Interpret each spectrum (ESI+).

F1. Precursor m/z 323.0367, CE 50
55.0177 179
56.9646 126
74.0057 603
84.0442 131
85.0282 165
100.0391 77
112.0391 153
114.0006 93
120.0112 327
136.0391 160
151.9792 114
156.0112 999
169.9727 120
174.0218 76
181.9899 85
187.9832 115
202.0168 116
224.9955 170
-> Low-mass fragments fit 136.0391 C7H6NO2+, 112.0391 C5H6NO2+, 100.0391 C4H6NO2+, 85.0282 C4H5O2+, 84.0442 C4H6NO+, 55.0177 C3H3O+. Tentative formulas, best first: C13H12ClN4O2S+ (79% of fragment height); C10H15N2O6S2+ (77% of fragment height). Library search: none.

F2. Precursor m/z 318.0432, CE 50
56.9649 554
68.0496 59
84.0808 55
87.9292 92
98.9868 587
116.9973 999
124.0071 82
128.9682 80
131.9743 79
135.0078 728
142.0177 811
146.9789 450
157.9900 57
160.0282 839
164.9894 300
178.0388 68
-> Probably not a sample metabolite as such: calcium adduct ion, CaC9H16N3O5S+. Confidence 0.51.

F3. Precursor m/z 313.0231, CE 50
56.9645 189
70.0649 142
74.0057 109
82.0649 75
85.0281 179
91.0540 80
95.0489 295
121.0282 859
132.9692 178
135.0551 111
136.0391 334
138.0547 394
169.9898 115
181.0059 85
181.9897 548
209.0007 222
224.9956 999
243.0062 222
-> Low-mass fragments fit 138.0547 C7H8NO2+, 136.0391 C7H6NO2+, 135.0551 C7H7N2O+, 121.0282 C7H5O2+, 95.0489 C6H7O+, 91.0540 C7H7+, 85.0281 C4H5O2+, 82.0649 C5H8N+, 70.0649 C4H8N+. No formula scored well. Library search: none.

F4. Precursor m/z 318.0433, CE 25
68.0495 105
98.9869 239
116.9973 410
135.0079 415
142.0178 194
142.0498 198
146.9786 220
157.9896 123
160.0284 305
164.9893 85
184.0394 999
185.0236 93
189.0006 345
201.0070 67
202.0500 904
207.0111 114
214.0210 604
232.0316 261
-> Precursor loses C5H7NO3 to 189.0006. Low-mass fragments fit 68.0495 C4H6N+. No formula scored well. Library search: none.

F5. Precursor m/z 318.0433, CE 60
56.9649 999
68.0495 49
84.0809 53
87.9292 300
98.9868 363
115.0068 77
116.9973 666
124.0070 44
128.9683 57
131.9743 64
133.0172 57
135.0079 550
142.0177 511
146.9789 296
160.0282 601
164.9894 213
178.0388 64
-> Probably not a sample metabolite as such: calcium adduct ion, CaC9H16N3O5S+. Confidence 0.51.

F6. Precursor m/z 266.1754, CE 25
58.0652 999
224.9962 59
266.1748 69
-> Ion C15H24NO3+, likely [M+H]+ of C15H23NO3; structure open. Confidence 0.88.
Possible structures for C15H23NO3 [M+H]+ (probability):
- 3-[(dimethylamino)methyl]-4-(3-methoxyphenyl)oxan-4-ol, COc1cccc(C2(O)CCOCC2CN(C)C)c1: 0.11
- CN(C)CC1CCC(O)CC1(O)c1cccc(O)c1 (in silico): 0.04
- other: 0.85
Peak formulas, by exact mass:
- 266.1748: precursor
- 58.0652: C3H8N+

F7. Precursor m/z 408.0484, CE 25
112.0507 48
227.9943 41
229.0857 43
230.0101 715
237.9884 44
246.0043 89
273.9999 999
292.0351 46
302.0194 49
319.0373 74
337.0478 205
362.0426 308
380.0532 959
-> Precursor loses CO to 380.0532, CH2O2 to 362.0426. Tentative formulas, best first: C17H15FN3O4S2+ (100% of fragment height). If right, neutral C17H14FN3O4S2, [M+H]+. Assuming C17H15FN3O4S2+: assigned ions: 380.0532 C16H15FN3O3S2+, 362.0426 C16H13FN3O2S2+, 337.0478 C15H14FN2O2S2+, 319.0373 C15H12FN2OS2+, 246.0043 C12H8NOS2+, 229.0857 C14H13O3+, 112.0507 C4H6N3O+. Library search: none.

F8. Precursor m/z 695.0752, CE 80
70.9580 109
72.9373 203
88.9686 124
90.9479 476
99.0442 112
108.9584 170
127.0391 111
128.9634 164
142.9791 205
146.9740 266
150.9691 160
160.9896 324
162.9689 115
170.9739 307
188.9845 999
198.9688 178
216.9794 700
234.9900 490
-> Likely inorganic or metal-containing ion. Confidence 0.65.

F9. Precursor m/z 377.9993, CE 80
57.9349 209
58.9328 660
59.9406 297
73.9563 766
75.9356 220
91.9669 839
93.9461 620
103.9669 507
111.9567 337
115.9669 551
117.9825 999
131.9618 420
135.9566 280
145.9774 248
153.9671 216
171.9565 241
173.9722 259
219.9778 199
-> Likely inorganic or metal-containing ion. Confidence 0.80.

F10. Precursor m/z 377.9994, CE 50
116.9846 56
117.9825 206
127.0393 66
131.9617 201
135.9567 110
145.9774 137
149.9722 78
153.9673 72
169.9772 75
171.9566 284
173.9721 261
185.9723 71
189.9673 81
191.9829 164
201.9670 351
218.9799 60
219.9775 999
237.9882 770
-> Likely inorganic or metal-containing ion. A better scan would help confirm this. Confidence 0.78.

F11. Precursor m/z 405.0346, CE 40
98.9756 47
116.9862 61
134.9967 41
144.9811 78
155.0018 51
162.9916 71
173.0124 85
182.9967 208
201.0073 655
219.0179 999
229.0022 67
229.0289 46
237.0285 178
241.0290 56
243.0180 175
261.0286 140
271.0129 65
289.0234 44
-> Likely metal adduct ion. Confidence 0.77.

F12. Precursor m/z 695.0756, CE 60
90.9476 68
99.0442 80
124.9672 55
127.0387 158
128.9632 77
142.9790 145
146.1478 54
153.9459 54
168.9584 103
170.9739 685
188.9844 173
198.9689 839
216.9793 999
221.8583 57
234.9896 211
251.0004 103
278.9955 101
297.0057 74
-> Likely inorganic or metal-containing ion. Confidence 0.80.

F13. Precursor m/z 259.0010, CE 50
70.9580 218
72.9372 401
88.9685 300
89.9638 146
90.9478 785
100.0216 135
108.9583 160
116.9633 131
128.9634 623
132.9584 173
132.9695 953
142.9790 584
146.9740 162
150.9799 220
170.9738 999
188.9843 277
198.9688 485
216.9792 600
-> Likely inorganic or metal-containing ion. Confidence 0.65.

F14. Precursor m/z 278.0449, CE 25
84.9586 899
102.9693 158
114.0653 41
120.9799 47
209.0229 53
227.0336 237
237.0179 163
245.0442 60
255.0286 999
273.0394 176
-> Probably not a sample metabolite as such: calcium adduct ion, CaC10H12N3O4+. Confidence 0.55.

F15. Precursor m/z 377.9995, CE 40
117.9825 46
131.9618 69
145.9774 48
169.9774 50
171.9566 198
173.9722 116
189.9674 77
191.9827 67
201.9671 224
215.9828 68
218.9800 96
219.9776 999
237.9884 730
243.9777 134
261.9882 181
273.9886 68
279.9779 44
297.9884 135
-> Likely inorganic or metal-containing ion. A better scan would help confirm this. Confidence 0.78.

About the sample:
Study organism: Homo sapiens
Data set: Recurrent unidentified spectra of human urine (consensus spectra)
